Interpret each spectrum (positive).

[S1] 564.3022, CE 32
  55.054	288 [C4H7+]
  57.034	261 [C3H5O+]
  59.049	258 [C3H7O+]
  71.049	241 [C4H7O+]
  95.085	363 [C7H11+]
  97.065	979 [C6H9O+]
  99.044	1000 [C5H7O2+]
  101.059	404 [C5H9O2+]
  109.065	258 [C7H9O+]
  111.080	407 [C7H11O+]
  113.059	649 [C6H9O2+]
  115.075	245 [C6H11O2+]
  123.080	608
  212.919	377
Annotation: Tentative composition C27H42N5O8+. This spectrum alone may not be enough to confirm it. Retention 165 s.

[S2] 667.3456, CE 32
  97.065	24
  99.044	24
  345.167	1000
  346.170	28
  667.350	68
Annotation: Tentative formulas, best first: C36H52NaO10+ (score 0.09, explains 100%). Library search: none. Retention 144 s.

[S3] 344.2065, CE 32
  97.065	803 [C6H9O+]
  99.044	643 [C5H7O2+]
  109.065	659 [C7H9O+]
  109.101	428 [C8H13+]
  111.080	629 [C7H11O+]
  113.059	492 [C6H9O2+]
  121.101	448
  123.080	1000
  291.195	453
  309.168	457 [C17H25O5+]
  309.206	911
  327.179	930 [C17H27O6+]
  327.217	708
  344.207	495 [precursor]
Annotation: C17H30NO6+; most likely C17H26O6 as [M+NH4]+. No structure assigned. Retention 106 s.

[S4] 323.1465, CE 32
  97.065	33 [C6H9O+]
  101.060	23 [C5H9O2+]
  109.065	33 [C7H9O+]
  111.044	20 [C6H7O2+]
  123.080	48
  137.046	36
  137.096	23 [C9H13O+]
  209.078	42 [C9H14NaO4+]
  235.095	20
  235.130	49 [C12H20NaO3+]
  263.127	37
  265.106	45
  305.138	35
  323.147	1000 [precursor]
Annotation: C15H24NaO6+; most likely C15H24O6 as [M+Na]+. No structure assigned. This ion alone may not settle the call. The spectrum may be mixed. Retention 88 s.

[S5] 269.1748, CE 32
  69.070	230 [C5H9+]
  81.070	294 [C6H9+]
  95.085	407 [C7H11+]
  97.065	231 [C6H9O+]
  107.085	292 [C8H11+]
  109.101	438 [C8H13+]
  121.101	341
  123.080	460
  123.117	275
  137.096	214 [C9H13O+]
  165.091	205 [C10H13O2+]
  195.137	543 [C12H19O2+]
  251.200	1000
  269.174	229 [precursor]
Annotation: Ion formula C15H25O4+; adduct and structure open. The spectrum may be mixed. Retention 151 s.

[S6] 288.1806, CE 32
  57.070	551 [C4H9+]
  70.065	231
  71.085	375 [C5H11+]
  83.086	174 [C6H11+]
  88.076	508
  95.085	191 [C7H11+]
  97.065	446 [C6H9O+]
  99.044	618 [C5H7O2+]
  106.086	1000
  109.101	219 [C8H13+]
  111.080	279 [C7H11O+]
  113.059	245 [C6H9O2+]
  123.080	296
  271.190	210
Annotation: Tentative composition C14H26NO5+. The spectrum may be mixed. Retention 135 s.

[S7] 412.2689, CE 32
  67.054	504 [C5H7+]
  81.033	1000 [C5H5O+]
  81.070	532 [C6H9+]
  93.070	529 [C7H9+]
  95.085	563 [C7H11+]
  97.065	664 [C6H9O+]
  111.044	582 [C6H7O2+]
  119.085	553 [C9H11+]
  123.080	916
  131.085	656 [C10H11+]
  141.054	542 [C7H9O3+]
  187.147	678 [C14H19+]
  341.212	608 [C22H29O3+]
  359.220	528 [C22H31O4+]
Annotation: Tentative composition C22H38NO6+. Retention 116 s.

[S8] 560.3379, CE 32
  60.081	45 [C3H10N+]
  86.096	186 [C5H12N+]
  95.086	57 [C7H11+]
  97.065	94 [C6H9O+]
  99.044	80 [C5H7O2+]
  104.107	86 [C5H14NO+]
  111.080	41 [C7H11O+]
  113.060	50 [C6H9O2+]
  121.101	38
  123.080	84
  125.000	106 [C2H6O4P+]
  184.073	1000 [C5H15NO4P+]
  542.323	296 [C28H49NO7P+]
  560.335	156 [precursor]
Annotation: C28H51NO8P+; most likely C28H50NO8P as [M+H]+. No structure assigned. Class: Glycerophospholipids. Retention 165 s.

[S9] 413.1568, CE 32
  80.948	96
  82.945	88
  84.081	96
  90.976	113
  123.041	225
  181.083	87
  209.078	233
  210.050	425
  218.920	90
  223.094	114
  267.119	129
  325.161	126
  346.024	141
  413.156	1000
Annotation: Fragments with one fitting formula: 84.081 C5H10N+. Possible markers: 84.081 (lysine or pipecolate immonium). Formula: undetermined. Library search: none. The spectrum may be mixed. Retention 83 s.

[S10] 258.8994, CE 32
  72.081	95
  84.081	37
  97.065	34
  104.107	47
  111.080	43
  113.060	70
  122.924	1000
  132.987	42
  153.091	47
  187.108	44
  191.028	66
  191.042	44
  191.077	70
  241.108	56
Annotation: Likely salt cluster ion: C3H3O6Na2K2+. Retention 81 s.

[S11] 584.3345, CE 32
  60.081	58 [C3H10N+]
  86.096	218 [C5H12N+]
  97.065	34
  99.044	26
  104.107	209 [C5H14NO+]
  123.080	50
  125.000	110 [C2H6O4P+]
  137.095	21
  184.073	1000 [C5H15NO4P+]
  548.312	22
  566.324	406 [C30H49NO7P+]
  567.329	25
  584.336	135 [precursor]
Annotation: Tentatively the lipid LPC 22:6;O (C30H50NO8P, [M+H]+). Retention 147 s.

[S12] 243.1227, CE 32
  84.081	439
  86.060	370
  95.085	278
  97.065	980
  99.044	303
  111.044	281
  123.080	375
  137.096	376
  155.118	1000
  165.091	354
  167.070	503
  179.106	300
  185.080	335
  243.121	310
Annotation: Precursor loses CH2O2 + H2O to 179.106, C6H10O4 to 97.065. Fragments with one fitting formula: 95.085 C7H11+, 86.060 C4H8NO+, 84.081 C5H10N+. Possible markers: 84.081 (lysine or pipecolate immonium). Formula: undetermined. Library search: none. Retention 88 s.

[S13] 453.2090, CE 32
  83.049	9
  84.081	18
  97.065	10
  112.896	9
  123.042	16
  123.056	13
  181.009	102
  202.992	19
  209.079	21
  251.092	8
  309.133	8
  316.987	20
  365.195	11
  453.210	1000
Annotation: Fragments with one fitting formula: 84.081 C5H10N+. Possible markers: 84.081 (lysine or pipecolate immonium). Formula: undetermined. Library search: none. Retention 84 s.

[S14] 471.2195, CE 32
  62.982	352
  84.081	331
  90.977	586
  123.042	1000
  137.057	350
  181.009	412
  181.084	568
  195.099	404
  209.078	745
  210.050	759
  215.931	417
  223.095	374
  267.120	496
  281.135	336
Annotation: Fragments with one fitting formula: 84.081 C5H10N+. Possible markers: 84.081 (lysine or pipecolate immonium). Formula: undetermined. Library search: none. The spectrum may be mixed. Retention 83 s.

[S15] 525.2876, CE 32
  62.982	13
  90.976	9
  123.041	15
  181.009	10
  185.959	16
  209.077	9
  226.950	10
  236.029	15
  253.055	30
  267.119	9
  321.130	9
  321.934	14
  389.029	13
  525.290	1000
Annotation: Formula: undetermined. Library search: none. Retention 82 s.

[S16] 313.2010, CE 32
  95.085	528 [C7H11+]
  97.065	645 [C6H9O+]
  101.060	427 [C5H9O2+]
  107.085	346 [C8H11+]
  109.101	835 [C8H13+]
  111.080	378 [C7H11O+]
  121.101	398
  123.080	1000
  137.096	520 [C9H13O+]
  139.075	573 [C8H11O2+]
  141.091	381 [C8H13O2+]
  169.086	291 [C9H13O3+]
  277.215	293
  295.226	399
Annotation: C17H29O5+; most likely C17H28O5 as [M+H]+. No structure assigned. Retention 125 s.

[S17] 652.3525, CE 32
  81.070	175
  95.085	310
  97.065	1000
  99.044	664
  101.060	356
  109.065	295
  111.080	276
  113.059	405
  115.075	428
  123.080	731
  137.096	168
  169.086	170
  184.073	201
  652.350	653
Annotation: Fragments with one fitting formula: 95.085 C7H11+, 81.070 C6H9+. Tentative formulas, best first: C30H54NO14+ (score 0.11, explains 100%). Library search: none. Retention 100 s.

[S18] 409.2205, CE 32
  95.086	99 [C7H11+]
  97.065	187 [C6H9O+]
  99.044	115 [C5H7O2+]
  109.065	110 [C7H9O+]
  109.101	71 [C8H13+]
  111.080	85 [C7H11O+]
  113.059	90 [C6H9O2+]
  121.101	83
  123.041	101 [C5H8NaO2+]
  123.080	299
  137.096	98 [C9H13O+]
  139.075	90 [C8H11O2+]
  181.084	74 [C8H14NaO3+]
  409.217	1000 [precursor]
Annotation: Tentative composition C20H34NaO7+. The spectrum may be mixed. Retention 109 s.

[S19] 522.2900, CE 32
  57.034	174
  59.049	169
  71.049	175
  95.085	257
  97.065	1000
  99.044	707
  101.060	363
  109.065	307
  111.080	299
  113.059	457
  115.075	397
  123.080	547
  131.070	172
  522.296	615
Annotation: Fragments with one fitting formula: 95.085 C7H11+, 59.049 C3H7O+, 57.034 C3H5O+. Tentative formulas, best first: C24H44NO11+ (score 0.42, explains 100%). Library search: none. Retention 102 s.

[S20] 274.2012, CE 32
  81.070	148 [C6H9+]
  85.065	272 [C5H9O+]
  95.086	283 [C7H11+]
  97.065	164 [C6H9O+]
  99.080	661 [C6H11O+]
  101.060	203 [C5H9O2+]
  113.060	140 [C6H9O2+]
  121.101	1000
  125.096	214 [C8H13O+]
  139.111	403 [C9H15O+]
  143.106	132 [C8H15O2+]
  186.132	191
  239.127	166
  257.178	165
Annotation: C14H28NO4+; most likely C14H24O4 as [M+NH4]+. No structure assigned. Retention 110 s.

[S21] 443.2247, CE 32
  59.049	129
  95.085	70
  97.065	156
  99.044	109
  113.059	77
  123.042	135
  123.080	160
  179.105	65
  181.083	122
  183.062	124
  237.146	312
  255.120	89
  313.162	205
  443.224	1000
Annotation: Fragments with one fitting formula: 95.085 C7H11+, 59.049 C3H7O+. Tentative formulas, best first: C20H36NaO9+ (score 0.15, explains 100%). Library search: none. Retention 110 s.

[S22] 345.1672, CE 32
  69.070	22 [C5H9+]
  80.023	21
  95.085	29 [C7H11+]
  97.065	57 [C6H9O+]
  99.044	79 [C5H7O2+]
  109.101	23 [C8H13+]
  111.080	28 [C7H11O+]
  115.075	26 [C6H11O2+]
  121.101	22
  123.081	35
  136.049	27
  157.086	29 [C8H13O3+]
  212.851	27
  345.167	1000 [precursor]
Annotation: Tentative composition C18H26NaO5+. Retention 143 s.
Possible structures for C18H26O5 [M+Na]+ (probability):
- rezishanone D, CC=CCCC(=O)C1=C(O)C2(C)C(=O)C(C)(O)C1CC2OCC: 0.39
- something else: 0.61

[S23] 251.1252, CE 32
  107.085	42 [C8H11+]
  109.065	48 [C7H9O+]
  111.044	41 [C6H7O2+]
  113.060	56 [C6H9O2+]
  119.085	53 [C9H11+]
  121.101	66
  123.080	271
  147.117	65 [C11H15+]
  159.117	65 [C12H15+]
  175.111	45 [C12H15O+]
  187.147	61
  191.143	61
  233.153	65
  251.125	1000 [precursor]
Annotation: C12H20NaO4+; most likely C12H20O4 as [M+Na]+. No structure assigned. This ion alone may not settle the call. Retention 101 s.

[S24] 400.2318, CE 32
  95.085	360 [C7H11+]
  97.065	680 [C6H9O+]
  99.044	501 [C5H7O2+]
  109.065	842 [C7H9O+]
  109.101	375 [C8H13+]
  111.044	429 [C6H7O2+]
  111.080	352 [C7H11O+]
  113.060	521 [C6H9O2+]
  123.080	910
  125.060	385 [C7H9O2+]
  169.086	941 [C9H13O3+]
  183.101	409 [C10H15O3+]
  367.169	547
  385.183	1000
Annotation: Tentative composition C20H34NO7+. This ion alone may not settle the call. Retention 93 s.

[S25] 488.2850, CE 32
  95.085	431 [C7H11+]
  97.065	1000 [C6H9O+]
  99.044	623 [C5H7O2+]
  101.060	258 [C5H9O2+]
  107.085	243 [C8H11+]
  109.065	369 [C7H9O+]
  109.101	378 [C8H13+]
  111.080	356 [C7H11O+]
  113.060	580 [C6H9O2+]
  121.101	294
  123.080	745
  137.096	265 [C9H13O+]
  169.086	266 [C9H13O3+]
  488.284	565 [precursor]
Annotation: C24H42NO9+; most likely C24H38O9 as [M+NH4]+. No structure assigned. Retention 137 s.

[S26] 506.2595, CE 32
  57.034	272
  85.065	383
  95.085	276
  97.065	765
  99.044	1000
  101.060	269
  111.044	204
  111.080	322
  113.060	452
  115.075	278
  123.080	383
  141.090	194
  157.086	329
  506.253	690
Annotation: Tentative formulas, best first: C23H40NO11+ (score 0.51, explains 100%); C27H40NO6S+ (score 0.09, explains 100%). If C23H40NO11+: assigned ions: 157.086 C8H13O3+, 141.090 C8H13O2+, 115.075 C6H11O2+, 113.060 C6H9O2+, 111.080 C7H11O+, 111.044 C6H7O2+, 101.060 C5H9O2+, 99.044 C5H7O2+, 97.065 C6H9O+, 95.085 C7H11+, 85.065 C5H9O+, 57.034 C3H5O+. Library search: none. The spectrum may be mixed. Retention 125 s.

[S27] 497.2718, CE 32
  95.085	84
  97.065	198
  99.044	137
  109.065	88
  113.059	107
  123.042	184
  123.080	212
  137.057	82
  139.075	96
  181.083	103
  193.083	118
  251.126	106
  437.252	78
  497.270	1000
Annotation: Precursor loses C2H4O2 to 437.252. Fragments with one fitting formula: 95.085 C7H11+. Tentative formulas, best first: C24H42NaO9+ (score 0.31, explains 96%). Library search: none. The spectrum may be mixed. Retention 109 s.

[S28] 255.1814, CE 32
  95.085	48 [C7H11+]
  97.065	65 [C6H9O+]
  109.065	41 [C7H9O+]
  111.044	132 [C6H7O2+]
  113.071	129 [C5H9N2O+]
  121.101	37
  123.080	75
  155.118	314 [C8H15N2O+]
  167.106	58 [C10H15O2+]
  191.106	54 [C10H13N3O+•]
  219.102	59
  219.138	46 [C12H17N3O+•]
  237.112	39
  255.181	1000 [precursor]
Annotation: C12H23N4O2+; most likely C12H22N4O2 as [M+H]+. No structure assigned. The spectrum may be mixed. Retention 94 s.
Possible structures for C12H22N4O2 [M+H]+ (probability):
- O=C1NCCCN1CCCCN1CCCNC1=O (in silico): 0.14
- CN1CCN(CCCCN2CCN(C)C2=O)C1=O (in silico): 0.03
- something else: 0.83

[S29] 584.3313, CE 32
  60.081	52 [C3H10N+]
  86.096	224 [C5H12N+]
  97.065	64 [C6H9O+]
  99.044	58 [C5H7O2+]
  101.059	32
  104.107	184 [C5H14NO+]
  111.080	24
  113.060	43 [C6H9O2+]
  123.080	48
  125.000	114 [C2H6O4P+]
  184.073	1000 [C5H15NO4P+]
  548.308	24
  566.323	451 [C30H49NO7P+]
  584.334	101 [precursor]
Annotation: Tentatively the lipid LPC 22:6;O (C30H50NO8P, [M+H]+). Retention 117 s.

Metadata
Organism: Mus musculus
Mass spectrometer: Thermo Q Exactive HF hybrid Orbitrap
Material: liver
Medium: standard chow diet
Title: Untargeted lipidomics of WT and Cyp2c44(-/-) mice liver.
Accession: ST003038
